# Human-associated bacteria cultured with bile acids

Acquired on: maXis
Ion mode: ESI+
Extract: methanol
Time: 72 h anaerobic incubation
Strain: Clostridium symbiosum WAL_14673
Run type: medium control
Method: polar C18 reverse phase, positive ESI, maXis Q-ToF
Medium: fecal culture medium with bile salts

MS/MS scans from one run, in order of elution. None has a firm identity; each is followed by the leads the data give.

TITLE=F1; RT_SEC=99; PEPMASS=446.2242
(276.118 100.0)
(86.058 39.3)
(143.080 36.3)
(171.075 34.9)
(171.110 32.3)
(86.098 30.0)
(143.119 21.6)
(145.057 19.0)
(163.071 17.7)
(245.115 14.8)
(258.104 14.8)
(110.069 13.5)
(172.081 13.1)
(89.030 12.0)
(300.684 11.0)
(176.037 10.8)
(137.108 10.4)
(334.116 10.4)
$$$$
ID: Likely formula C18H31N5O8 ([M+H]+, ion C18H32N5O8+). This scan alone may not settle the call.
Fragment ions: 137.108 = C8H13N2+; 163.071 = C5H11N2O4+; 171.075 = C5H9N5O2+•; 245.115 = C13H15N3O2+•; 258.104 = C5H16N5O7+ loss of C13H16O; 276.118 = C10H18N3O6+ loss of C8H14N2O2; 334.116 = C16H18N2O6+•

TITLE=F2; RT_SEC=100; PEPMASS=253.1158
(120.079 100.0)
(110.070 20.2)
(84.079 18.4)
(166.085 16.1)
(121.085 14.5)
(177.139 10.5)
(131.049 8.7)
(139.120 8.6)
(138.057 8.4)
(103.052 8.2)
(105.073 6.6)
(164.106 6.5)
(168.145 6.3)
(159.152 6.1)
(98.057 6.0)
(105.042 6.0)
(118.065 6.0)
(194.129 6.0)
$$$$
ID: By mass alone: 110.070 C5H8N3+. Possible markers: 110.070 (histidine immonium). Formula: undetermined. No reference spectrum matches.

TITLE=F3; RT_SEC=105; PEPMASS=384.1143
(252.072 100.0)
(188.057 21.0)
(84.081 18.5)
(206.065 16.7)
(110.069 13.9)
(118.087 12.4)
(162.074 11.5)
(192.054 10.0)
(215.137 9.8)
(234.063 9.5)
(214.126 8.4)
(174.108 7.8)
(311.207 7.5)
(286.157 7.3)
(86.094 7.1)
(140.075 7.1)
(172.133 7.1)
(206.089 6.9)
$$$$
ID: Tentatively S-N6-succinyladenosine, O=C(O)CC(Nc1ncnc2c1ncn2C1OC(CO)C(O)C1O)C(=O)O (C14H17N5O8, [M+H]+).
Candidates for C14H17N5O8 [M+H]+, with the chance of each: S-N6-succinyladenosine, O=C(O)CC(Nc1ncnc2c1ncn2C1OC(CO)C(O)C1O)C(=O)O 53%; something else 47%
Fragment ions: 84.081 = C5H10N+; 118.087 = C5H12NO2+; 188.057 = C8H6N5O+ loss of C6H12O7; 206.089 = C5H12N5O4+ loss of C9H6O4; 234.063 = C9H8N5O3+ loss of C5H10O5; 252.072 = C9H10N5O4+ loss of C5H8O4

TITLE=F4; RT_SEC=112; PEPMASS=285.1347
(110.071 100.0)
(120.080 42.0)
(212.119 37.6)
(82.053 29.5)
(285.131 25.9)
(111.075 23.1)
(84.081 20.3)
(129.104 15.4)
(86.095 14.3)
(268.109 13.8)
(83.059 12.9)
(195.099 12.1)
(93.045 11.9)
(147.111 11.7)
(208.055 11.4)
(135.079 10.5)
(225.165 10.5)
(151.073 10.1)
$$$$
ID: Likely formula C15H16N4O2 ([M+H]+, ion C15H17N4O2+).
Candidates for C15H16N4O2 [M+H]+, with the chance of each: CYCLO(-HIS-PHE), O=C1NC(Cc2cnc[nH]2)C(=O)NC1Cc1ccccc1 49%; something else 51%
Fragment ions: 84.081 = C5H10N+; 93.045 = C5H5N2+ loss of C10H12N2O2; 110.071 = C5H8N3+ loss of C10H9NO2; 135.079 = C7H9N3+•; 212.119 = C13H14N3+ loss of C2H3NO2; 268.109 = C15H14N3O2+ loss of NH3

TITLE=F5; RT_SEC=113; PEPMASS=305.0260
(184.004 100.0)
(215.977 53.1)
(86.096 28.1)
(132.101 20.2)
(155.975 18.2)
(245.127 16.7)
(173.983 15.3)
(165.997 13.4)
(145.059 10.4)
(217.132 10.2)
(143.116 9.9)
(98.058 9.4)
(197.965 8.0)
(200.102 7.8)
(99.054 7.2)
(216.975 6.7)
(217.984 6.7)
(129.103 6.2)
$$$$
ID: By mass alone: 86.096 C5H12N+. Possible markers: 86.096 (leucine or isoleucine immonium). Formula: undetermined. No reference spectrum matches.

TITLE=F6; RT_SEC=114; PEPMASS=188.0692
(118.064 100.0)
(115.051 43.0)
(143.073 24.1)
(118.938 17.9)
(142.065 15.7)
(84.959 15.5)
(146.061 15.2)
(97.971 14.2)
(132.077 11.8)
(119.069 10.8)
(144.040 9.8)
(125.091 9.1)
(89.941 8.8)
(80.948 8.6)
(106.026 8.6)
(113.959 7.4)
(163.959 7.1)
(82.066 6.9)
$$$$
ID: By mass alone: 142.065 C10H8N+, 82.066 C5H8N+. Formula: undetermined. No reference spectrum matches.

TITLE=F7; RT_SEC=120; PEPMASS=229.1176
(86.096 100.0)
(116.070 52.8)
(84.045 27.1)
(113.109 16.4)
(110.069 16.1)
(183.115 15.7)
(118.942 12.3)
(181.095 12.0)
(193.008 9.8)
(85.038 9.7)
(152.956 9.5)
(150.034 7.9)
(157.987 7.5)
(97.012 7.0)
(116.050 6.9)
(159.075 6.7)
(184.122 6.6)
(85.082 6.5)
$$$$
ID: Ion formula probably C10H17N2O4+.
Fragment ions: 84.045 = C4H6NO+ loss of C6H11NO3; 86.096 = C5H12N+ loss of C5H5NO4; 116.050 = C8H6N+ loss of C2H11NO4; 116.070 = C5H10NO2+ loss of C5H7NO2

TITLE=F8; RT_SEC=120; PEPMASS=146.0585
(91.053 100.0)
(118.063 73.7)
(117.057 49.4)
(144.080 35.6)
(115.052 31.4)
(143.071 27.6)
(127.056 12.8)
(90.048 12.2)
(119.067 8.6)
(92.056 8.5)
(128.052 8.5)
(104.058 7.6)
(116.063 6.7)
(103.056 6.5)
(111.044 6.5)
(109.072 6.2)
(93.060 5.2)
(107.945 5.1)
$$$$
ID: Precursor loses CO to 118.063. Formula: undetermined. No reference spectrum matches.

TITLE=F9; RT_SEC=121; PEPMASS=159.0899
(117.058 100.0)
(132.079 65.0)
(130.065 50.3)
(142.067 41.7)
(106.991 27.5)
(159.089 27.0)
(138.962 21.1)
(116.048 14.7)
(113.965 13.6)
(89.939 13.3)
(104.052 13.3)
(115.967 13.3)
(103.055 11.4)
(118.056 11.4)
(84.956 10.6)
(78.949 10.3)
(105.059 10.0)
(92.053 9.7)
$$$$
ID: Precursor loses HCN to 132.079. By mass alone: 130.065 C9H8N+. Possible markers: 130.065 (indole methylene). Formula: undetermined. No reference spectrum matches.

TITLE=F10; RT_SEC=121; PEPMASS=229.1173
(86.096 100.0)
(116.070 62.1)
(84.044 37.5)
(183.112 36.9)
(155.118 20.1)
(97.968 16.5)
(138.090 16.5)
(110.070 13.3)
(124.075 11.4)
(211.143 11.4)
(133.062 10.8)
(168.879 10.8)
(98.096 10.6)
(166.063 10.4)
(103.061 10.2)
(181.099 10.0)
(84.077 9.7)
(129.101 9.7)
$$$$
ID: Likely formula C10H16N2O4 ([M+H]+, ion C10H17N2O4+). Class: Carboxylic acids and derivatives. This scan alone may not settle the call.
Fragment ions: 84.044 = C4H6NO+ loss of C6H11NO3; 86.096 = C5H12N+ loss of C5H5NO4; 98.096 = C6H12N+ loss of C4H5NO4; 116.070 = C5H10NO2+ loss of C5H7NO2; 124.075 = C7H10NO+ loss of C3H7NO3; 129.101 = C6H13N2O+ loss of C4H4O3; 155.118 = C8H15N2O+ loss of C2H2O3; 166.063 = C9H10O3+•

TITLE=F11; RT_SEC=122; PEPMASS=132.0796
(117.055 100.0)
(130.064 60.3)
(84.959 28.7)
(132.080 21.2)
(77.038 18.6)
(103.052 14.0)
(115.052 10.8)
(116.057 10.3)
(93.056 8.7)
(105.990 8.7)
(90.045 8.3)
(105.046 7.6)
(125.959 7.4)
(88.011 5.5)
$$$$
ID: Precursor loses NH3 to 115.052. By mass alone: 130.064 C9H8N+, 117.055 C5H9O3+, 77.038 C6H5+. Possible markers: 130.064 (indole methylene). Formula: undetermined. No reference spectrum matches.

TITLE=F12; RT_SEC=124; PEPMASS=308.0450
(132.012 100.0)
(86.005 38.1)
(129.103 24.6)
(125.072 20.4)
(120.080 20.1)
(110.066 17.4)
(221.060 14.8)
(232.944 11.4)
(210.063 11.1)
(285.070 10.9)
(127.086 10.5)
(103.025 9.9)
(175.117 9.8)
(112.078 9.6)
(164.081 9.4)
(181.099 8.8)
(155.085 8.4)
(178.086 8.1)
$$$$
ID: Precursor loses C6H8O6 to 132.012. Formula: undetermined. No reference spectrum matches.

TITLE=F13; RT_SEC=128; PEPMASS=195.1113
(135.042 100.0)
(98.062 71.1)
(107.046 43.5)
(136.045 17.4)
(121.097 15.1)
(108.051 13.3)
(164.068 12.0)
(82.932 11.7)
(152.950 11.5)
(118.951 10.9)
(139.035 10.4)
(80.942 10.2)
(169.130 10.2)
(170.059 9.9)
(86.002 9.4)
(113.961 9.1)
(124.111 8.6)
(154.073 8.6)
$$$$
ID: The ion at 98.062 would be the monomer if this is a proton-bound dimer. Precursor loses CH5N to 164.068. By mass alone: 121.097 C4H13N2O2+. Formula: undetermined. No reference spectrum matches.

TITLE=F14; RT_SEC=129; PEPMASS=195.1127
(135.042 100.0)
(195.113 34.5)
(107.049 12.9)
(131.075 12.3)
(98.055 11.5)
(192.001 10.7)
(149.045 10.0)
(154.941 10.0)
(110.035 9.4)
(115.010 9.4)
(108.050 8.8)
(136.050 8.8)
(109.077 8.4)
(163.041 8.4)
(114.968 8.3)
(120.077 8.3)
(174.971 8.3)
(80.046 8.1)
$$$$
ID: Ion formula probably C10H15N2O2+. Some main peaks are unassigned, so the spectrum may be mixed.

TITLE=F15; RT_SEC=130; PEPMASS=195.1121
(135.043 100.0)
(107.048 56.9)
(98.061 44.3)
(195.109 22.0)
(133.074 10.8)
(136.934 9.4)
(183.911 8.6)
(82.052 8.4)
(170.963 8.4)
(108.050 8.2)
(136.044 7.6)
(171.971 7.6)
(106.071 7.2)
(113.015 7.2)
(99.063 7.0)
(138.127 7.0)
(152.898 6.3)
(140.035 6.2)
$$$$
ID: The ion is C10H15N2O2+. This scan alone may not settle the call.

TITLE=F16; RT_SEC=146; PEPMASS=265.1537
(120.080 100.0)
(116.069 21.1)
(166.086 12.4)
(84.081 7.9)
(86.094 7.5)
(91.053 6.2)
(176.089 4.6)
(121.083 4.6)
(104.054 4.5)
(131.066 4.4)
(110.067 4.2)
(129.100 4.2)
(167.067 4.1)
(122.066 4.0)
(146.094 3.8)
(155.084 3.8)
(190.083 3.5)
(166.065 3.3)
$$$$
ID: The ion is C14H21N2O3+. This scan alone may not settle the call.

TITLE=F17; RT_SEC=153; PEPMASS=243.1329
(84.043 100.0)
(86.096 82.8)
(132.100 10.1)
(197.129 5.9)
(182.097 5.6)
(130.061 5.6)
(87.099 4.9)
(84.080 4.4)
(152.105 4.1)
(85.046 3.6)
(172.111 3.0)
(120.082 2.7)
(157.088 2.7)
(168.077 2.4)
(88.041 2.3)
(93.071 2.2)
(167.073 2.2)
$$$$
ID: The ion is C11H19N2O4+. This scan alone may not settle the call.

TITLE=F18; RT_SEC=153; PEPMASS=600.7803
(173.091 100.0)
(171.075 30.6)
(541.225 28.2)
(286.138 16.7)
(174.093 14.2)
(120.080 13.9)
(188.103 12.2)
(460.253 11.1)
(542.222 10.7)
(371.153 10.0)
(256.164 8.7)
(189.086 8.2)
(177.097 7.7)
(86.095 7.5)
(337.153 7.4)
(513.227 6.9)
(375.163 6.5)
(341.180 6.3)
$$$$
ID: By mass alone: 173.091 C7H13N2O3+, 120.080 C8H10N+. Formula: undetermined. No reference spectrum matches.

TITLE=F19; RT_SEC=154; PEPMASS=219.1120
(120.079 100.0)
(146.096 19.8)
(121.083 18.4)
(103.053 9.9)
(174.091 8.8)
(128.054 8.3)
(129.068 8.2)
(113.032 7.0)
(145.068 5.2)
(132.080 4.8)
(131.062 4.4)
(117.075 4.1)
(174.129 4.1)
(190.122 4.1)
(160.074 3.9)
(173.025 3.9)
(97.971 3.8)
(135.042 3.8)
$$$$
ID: The ion is C12H15N2O2+. This scan alone may not settle the call. Some main peaks are unassigned, so the spectrum may be mixed.

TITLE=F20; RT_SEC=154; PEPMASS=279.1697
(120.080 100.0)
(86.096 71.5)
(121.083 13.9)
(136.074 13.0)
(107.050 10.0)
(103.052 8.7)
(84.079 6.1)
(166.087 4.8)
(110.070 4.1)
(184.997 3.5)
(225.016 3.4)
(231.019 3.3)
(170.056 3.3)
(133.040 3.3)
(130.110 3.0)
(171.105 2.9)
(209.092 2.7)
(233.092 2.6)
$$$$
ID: [M+H]+ of C15H22N2O3; probably H-Ile-Phe, CCC(C)C(N)C(=O)NC(Cc1ccccc1)C(=O)O or a near isomer.
Candidates for C15H22N2O3 [M+H]+, with the chance of each: H-Leu-Phe-OH, CC(C)CC(N)C(=O)NC(Cc1ccccc1)C(=O)O 30%; H-Ile-Phe, CCC(C)C(N)C(=O)NC(Cc1ccccc1)C(=O)O 12%; something else 58%
Fragment ions: 86.096 = C5H12N+ loss of C10H11NO3; 107.050 = C7H7O+ loss of C8H16N2O2; 120.080 = C8H10N+ loss of C7H13NO3; 166.087 = C9H12NO2+ loss of C6H11NO

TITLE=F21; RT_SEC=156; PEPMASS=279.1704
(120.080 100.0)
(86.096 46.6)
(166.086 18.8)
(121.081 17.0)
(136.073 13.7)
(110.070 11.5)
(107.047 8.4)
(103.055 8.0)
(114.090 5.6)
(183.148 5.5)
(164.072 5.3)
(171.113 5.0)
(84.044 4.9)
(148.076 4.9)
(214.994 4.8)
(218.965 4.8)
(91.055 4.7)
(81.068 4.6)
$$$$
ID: The ion is C15H23N2O3+.

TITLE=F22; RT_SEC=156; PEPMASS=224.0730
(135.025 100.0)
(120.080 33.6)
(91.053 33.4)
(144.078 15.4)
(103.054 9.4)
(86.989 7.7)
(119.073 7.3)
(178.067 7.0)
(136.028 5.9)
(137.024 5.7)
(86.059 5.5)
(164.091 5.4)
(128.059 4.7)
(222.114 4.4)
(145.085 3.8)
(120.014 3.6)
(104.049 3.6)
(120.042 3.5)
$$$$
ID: The ion is C11H14NO2S+. This scan alone may not settle the call.

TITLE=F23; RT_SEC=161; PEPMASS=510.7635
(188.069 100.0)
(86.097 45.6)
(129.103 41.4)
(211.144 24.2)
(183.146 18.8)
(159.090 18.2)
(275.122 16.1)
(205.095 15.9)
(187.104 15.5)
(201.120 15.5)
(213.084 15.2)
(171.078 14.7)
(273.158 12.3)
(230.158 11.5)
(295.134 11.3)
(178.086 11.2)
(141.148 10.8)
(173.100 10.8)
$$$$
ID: By mass alone: 129.103 C6H13N2O+, 86.097 C5H12N+. Possible markers: 86.097 (leucine or isoleucine immonium). Formula: undetermined. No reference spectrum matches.

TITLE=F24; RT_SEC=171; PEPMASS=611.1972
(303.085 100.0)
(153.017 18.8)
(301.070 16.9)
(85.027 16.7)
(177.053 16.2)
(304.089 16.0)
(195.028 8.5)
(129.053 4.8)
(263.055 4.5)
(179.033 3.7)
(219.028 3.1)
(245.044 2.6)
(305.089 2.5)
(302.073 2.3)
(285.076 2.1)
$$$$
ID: Tentatively Hesperidin, COc1ccc(C2CC(=O)c3c(O)cc(OC4OC(COC5OC(C)C(O)C(O)C5O)C(O)C(O)C4O)cc3O2)cc1O or a related isomer (C28H34O15, [M+H]+).
Candidates for C28H34O15 [M+H]+, with the chance of each: Hesperidin, COc1ccc(C2CC(=O)c3c(O)cc(OC4OC(COC5OC(C)C(O)C(O)C5O)C(O)C(O)C4O)cc3O2)cc1O 52%; Neohesperidin, COc1ccc(C2CC(=O)c3c(O)cc(OC4OC(CO)C(O)C(O)C4OC4OC(C)C(O)C(O)C4O)cc3O2)cc1O 15%; something else 33%
Fragment ions: 195.028 = C9H7O5+; 263.055 = C13H11O6+; 301.070 = C16H13O6+; 303.085 = C16H15O6+

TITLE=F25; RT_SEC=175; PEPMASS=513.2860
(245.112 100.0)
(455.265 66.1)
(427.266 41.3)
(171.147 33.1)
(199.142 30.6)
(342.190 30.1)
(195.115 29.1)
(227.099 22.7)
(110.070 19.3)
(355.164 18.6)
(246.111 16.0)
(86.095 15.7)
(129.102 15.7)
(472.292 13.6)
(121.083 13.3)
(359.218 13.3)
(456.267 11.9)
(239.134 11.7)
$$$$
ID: By mass alone: 129.102 C6H13N2O+. Formula: undetermined. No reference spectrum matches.
